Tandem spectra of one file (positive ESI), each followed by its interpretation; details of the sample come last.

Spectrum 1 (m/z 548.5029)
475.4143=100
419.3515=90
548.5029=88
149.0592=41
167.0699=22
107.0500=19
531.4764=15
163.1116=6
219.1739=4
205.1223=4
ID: Likely Irganox 1076, CCCCCCCCCCCCCCCCCCOC(=O)CCc1cc(C(C)(C)C)c(O)c(C(C)(C)C)c1 or a close isomer (C35H62O3, [M+NH4]+). Confidence 0.87. It comes off at 8.3 min.
Candidates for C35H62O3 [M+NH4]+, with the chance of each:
  Irganox 1076, CCCCCCCCCCCCCCCCCCOC(=O)CCc1cc(C(C)(C)C)c(O)c(C(C)(C)C)c1 0.39
  octadecyl 3-(2,3-ditert-butyl-4-hydroxyphenyl)propanoate, CCCCCCCCCCCCCCCCCCOC(=O)CCc1ccc(O)c(C(C)(C)C)c1C(C)(C)C 0.03
  other 0.58
Annotated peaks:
  548.5029 precursor
  531.4764 C35H63O3+ loss of NH3
  475.4143 C31H55O3+ loss of C4H11N
  419.3515 C27H47O3+ loss of C8H19N
  219.1739 C15H23O+
  167.0699 C9H11O3+
  163.1116 C11H15O+
  149.0592 C9H9O2+
  107.0500 C7H7O+

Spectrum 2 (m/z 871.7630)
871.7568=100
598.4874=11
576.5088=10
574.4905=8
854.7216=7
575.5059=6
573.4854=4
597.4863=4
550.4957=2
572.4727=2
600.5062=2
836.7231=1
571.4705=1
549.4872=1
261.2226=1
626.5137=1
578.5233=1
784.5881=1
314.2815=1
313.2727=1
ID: Ion formula probably C55H100NO6+. The selected precursor is its M+1 isotope peak. Confidence 0.85. It comes off at 10.1 min.

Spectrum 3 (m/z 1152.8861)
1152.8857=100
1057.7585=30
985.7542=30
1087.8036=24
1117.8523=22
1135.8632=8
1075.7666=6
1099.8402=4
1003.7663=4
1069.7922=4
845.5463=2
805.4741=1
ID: Neutral losses: NH3 to 1135.8632, H2O + NH3 to 1117.8523. It comes off at 10.9 min.

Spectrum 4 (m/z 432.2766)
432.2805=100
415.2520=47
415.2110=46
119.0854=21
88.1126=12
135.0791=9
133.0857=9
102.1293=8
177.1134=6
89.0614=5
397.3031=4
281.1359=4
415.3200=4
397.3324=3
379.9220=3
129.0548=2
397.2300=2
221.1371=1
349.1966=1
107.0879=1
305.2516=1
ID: Ion formula probably C18H42NO10+. This spectrum alone may not be enough to confirm it. Confidence 0.70. It comes off at 11.1 min.
Annotated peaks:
  432.2805 precursor
  415.2520 C18H39O10+ loss of NH3
  177.1134 C8H17O4+
  133.0857 C6H13O3+
  129.0548 C6H9O3+
  119.0854 C9H11+

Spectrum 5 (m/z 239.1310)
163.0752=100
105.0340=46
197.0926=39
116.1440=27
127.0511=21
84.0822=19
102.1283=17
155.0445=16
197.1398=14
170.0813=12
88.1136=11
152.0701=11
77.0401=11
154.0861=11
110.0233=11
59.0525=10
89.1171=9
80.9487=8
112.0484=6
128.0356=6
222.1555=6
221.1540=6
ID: No confident match or formula. It comes off at 11.2 min.

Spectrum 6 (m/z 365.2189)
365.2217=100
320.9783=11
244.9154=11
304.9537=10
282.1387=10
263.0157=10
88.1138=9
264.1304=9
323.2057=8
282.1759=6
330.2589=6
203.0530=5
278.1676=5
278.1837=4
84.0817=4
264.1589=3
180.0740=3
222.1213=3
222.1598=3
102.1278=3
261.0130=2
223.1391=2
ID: Small ions: 102.1278 C6H16N+, 84.0817 C5H10N+. Often a marker: 84.0817 (lysine or pipecolate immonium); isomers are possible. It comes off at 11.8 min.

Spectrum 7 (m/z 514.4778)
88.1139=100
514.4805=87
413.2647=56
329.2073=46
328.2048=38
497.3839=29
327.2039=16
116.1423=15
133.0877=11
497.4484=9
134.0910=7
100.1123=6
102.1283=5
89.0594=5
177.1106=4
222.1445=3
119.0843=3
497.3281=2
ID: Small ions: 116.1423 C7H18N+, 100.1123 C6H14N+. It comes off at 12.2 min.

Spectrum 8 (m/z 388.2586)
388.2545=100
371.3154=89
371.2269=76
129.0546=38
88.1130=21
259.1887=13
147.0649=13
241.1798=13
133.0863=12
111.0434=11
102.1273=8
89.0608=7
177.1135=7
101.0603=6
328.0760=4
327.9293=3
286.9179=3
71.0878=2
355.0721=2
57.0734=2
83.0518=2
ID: Small ions: 102.1273 C6H16N+, 101.0603 C5H9O2+, 89.0608 C4H9O2+, 88.1130 C5H14N+. It comes off at 12.3 min.

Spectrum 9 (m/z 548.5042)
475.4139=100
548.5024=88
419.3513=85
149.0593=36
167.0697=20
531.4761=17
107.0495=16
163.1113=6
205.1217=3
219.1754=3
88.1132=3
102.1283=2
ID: [M+NH4]+ of C35H62O3; a weak lead is Irganox 1076, CCCCCCCCCCCCCCCCCCOC(=O)CCc1cc(C(C)(C)C)c(O)c(C(C)(C)C)c1 or something close to it. Confidence 0.54. It comes off at 12.4 min.
Candidates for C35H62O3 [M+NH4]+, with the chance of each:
  Irganox 1076, CCCCCCCCCCCCCCCCCCOC(=O)CCc1cc(C(C)(C)C)c(O)c(C(C)(C)C)c1 0.54
  octadecyl 3-(2,3-ditert-butyl-4-hydroxyphenyl)propanoate, CCCCCCCCCCCCCCCCCCOC(=O)CCc1ccc(O)c(C(C)(C)C)c1C(C)(C)C 0.03
  other 0.43
Annotated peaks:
  548.5024 precursor
  531.4761 C35H63O3+ loss of NH3
  475.4139 C31H55O3+ loss of C4H11N
  419.3513 C27H47O3+ loss of C8H19N
  167.0697 C9H11O3+
  163.1113 C11H15O+
  149.0593 C9H9O2+
  107.0495 C7H7O+

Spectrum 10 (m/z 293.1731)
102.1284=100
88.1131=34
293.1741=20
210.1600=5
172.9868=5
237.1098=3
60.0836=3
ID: Small ions: 102.1284 C6H16N+, 88.1131 C5H14N+. It comes off at 13.2 min.

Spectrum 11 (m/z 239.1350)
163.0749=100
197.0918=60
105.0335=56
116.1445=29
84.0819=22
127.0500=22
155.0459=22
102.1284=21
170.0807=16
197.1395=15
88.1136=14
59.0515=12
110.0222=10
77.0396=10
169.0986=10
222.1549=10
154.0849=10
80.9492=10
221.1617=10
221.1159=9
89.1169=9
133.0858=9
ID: Small ions: 84.0819 C5H10N+. Often a marker: 84.0819 (lysine or pipecolate immonium); isomers are possible. It comes off at 13.5 min.

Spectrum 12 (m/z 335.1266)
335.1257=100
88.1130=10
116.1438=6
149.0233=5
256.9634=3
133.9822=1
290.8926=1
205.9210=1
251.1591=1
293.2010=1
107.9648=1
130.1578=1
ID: Small ions: 116.1438 C7H18N+, 88.1130 C5H14N+. Formula candidates: C13H23N2O6S+ 0.08. It comes off at 14.1 min.

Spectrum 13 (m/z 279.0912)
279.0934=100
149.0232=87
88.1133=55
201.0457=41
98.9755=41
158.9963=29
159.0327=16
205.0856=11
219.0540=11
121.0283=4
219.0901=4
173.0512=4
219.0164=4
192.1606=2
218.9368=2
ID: The ion is C18H16OP+. Some main peaks are unassigned, so the spectrum may be mixed. It comes off at 14.2 min.

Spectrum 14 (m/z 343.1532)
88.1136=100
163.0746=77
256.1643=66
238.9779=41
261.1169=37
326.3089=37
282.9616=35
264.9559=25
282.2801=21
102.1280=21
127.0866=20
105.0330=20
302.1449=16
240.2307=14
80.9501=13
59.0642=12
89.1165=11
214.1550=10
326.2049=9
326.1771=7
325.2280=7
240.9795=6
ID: Small ions: 102.1280 C6H16N+. It comes off at 14.5 min.

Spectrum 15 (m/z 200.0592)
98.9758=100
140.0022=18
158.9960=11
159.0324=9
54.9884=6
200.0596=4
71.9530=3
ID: Probably not a sample metabolite as such: calcium adduct ion, CaC7H14NO3+. Confidence 0.58. It comes off at 14.7 min.

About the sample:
Source: Homo sapiens
Material: postmortem serum
Clinical group: control (non-SIDS death)
Method: positive mode
Title: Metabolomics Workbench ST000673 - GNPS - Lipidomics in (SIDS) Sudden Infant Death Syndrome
